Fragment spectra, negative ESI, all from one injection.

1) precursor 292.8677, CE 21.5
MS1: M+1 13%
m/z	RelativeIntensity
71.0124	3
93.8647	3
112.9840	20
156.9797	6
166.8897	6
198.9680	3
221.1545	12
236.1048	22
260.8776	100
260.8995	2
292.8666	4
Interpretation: Likely inorganic or metal-containing ion. Estimated probability 0.80. Observed at 1735 s.

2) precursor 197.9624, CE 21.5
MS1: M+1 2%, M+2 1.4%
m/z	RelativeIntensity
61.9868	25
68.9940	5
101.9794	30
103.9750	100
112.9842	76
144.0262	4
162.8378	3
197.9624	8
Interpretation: Likely inorganic or metal-containing ion. Estimated probability 0.80. Observed at 1735 s.

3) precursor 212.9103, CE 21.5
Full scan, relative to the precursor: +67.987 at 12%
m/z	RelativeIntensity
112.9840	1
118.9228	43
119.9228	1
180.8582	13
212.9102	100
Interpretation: Likely inorganic or metal-containing ion. Estimated probability 0.80. Observed at 1734 s.

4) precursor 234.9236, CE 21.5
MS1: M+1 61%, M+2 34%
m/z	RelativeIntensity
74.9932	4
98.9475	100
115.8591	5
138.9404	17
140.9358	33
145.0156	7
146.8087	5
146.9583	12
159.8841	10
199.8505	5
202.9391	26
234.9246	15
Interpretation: Likely inorganic or metal-containing ion. Estimated probability 0.80. Observed at 1736 s.

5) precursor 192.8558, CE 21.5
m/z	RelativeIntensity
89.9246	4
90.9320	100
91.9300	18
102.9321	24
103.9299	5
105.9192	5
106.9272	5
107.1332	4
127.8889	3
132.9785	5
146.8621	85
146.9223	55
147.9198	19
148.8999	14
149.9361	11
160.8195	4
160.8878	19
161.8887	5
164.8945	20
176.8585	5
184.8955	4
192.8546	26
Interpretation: Likely inorganic or metal-containing ion. Estimated probability 0.80. The spectrum may be mixed. Observed at 1734 s.

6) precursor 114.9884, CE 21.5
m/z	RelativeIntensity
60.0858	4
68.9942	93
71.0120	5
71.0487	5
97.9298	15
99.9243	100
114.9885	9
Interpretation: Likely inorganic or metal-containing ion. A better scan would help confirm this. Estimated probability 0.78. The spectrum may be mixed. Observed at 1737 s.

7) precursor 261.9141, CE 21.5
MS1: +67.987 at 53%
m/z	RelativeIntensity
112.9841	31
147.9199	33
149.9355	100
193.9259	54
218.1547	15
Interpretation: Likely inorganic or metal-containing ion. Estimated probability 0.80. Observed at 1734 s.

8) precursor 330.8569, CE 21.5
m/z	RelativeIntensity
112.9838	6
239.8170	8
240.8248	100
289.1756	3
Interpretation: Likely inorganic or metal-containing ion. A better scan would help confirm this. Estimated probability 0.78. Observed at 1734 s.

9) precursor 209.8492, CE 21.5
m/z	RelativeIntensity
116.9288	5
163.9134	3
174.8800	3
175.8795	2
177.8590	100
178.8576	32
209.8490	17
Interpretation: Likely inorganic or metal-containing ion. A better scan would help confirm this. Estimated probability 0.78. Observed at 1733 s.

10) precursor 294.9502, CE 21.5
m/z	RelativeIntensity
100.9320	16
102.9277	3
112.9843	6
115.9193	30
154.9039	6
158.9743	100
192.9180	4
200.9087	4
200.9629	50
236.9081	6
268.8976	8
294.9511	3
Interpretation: Likely inorganic or metal-containing ion. Estimated probability 0.80. Observed at 1733 s.

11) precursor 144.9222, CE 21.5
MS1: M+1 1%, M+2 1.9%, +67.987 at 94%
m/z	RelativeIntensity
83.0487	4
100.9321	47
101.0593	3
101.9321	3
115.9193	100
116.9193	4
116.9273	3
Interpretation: Likely inorganic or metal-containing ion. Estimated probability 0.80. Observed at 1733 s.

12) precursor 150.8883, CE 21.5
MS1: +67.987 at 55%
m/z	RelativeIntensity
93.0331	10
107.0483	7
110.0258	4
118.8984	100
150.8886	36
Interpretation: Likely inorganic or metal-containing ion. A better scan would help confirm this. Estimated probability 0.78. Observed at 1737 s.

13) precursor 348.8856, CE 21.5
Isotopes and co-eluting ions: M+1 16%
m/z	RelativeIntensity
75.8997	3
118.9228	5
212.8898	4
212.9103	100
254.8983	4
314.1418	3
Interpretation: Likely inorganic or metal-containing ion. A better scan would help confirm this. Estimated probability 0.78. Observed at 1735 s.

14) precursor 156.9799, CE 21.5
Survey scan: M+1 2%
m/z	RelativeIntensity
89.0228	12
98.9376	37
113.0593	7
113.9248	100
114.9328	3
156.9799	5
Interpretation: Likely inorganic or metal-containing ion. Estimated probability 0.80. Observed at 1735 s.

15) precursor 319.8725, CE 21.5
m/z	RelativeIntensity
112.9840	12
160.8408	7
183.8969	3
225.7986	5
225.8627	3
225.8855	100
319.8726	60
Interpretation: Likely inorganic or metal-containing ion. Estimated probability 0.80. Observed at 1736 s.

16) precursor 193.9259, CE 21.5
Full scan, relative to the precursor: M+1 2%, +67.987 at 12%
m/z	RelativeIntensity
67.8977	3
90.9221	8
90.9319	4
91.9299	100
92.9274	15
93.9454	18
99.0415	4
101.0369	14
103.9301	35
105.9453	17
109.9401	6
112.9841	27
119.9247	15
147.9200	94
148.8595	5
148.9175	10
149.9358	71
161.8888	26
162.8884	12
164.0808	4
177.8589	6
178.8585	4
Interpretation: Likely inorganic or metal-containing ion. Estimated probability 0.80. Observed at 1733 s.

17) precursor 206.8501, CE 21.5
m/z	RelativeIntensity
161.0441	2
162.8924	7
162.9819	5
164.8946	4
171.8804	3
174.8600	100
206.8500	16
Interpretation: Likely inorganic or metal-containing ion. Estimated probability 0.80. Observed at 1734 s.

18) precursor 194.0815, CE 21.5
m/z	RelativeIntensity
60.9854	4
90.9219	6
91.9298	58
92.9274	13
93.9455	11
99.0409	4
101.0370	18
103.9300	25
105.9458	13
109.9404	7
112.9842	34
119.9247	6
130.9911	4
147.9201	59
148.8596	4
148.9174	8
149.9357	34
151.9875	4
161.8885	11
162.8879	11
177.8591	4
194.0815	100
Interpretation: Likely inorganic or metal-containing ion. Estimated probability 0.80. The spectrum may be mixed. Observed at 1737 s.

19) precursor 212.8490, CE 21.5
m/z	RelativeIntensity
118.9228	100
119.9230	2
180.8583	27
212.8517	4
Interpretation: Likely inorganic or metal-containing ion. Estimated probability 0.80. The spectrum may be mixed. Observed at 1733 s.

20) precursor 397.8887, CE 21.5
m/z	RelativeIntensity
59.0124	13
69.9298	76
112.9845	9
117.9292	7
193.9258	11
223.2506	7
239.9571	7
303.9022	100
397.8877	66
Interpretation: Likely inorganic or metal-containing ion. Estimated probability 0.80. Observed at 1734 s.

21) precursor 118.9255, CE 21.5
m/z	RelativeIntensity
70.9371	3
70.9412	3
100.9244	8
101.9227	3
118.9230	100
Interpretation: Likely inorganic or metal-containing ion. A better scan would help confirm this. Estimated probability 0.78. Observed at 1736 s.

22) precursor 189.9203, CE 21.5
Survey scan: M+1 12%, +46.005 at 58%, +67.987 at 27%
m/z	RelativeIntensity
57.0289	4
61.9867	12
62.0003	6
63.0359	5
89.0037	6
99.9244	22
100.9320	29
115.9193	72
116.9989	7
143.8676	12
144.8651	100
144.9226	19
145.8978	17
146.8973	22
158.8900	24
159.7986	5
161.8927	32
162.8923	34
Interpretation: Likely inorganic or metal-containing ion. Estimated probability 0.80. Observed at 1735 s.

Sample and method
Organism: Solanum lycopersicum
Acquired on: Thermo Q Exactive Plus Orbitrap
Study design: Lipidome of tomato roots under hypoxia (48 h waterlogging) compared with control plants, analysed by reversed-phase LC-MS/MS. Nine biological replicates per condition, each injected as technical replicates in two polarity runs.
Treatment: control (no waterlogging)
Strain: Moneymaker
Material: roots
Extract: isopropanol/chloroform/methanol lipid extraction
Method: C30 reversed phase, negative mode
Title: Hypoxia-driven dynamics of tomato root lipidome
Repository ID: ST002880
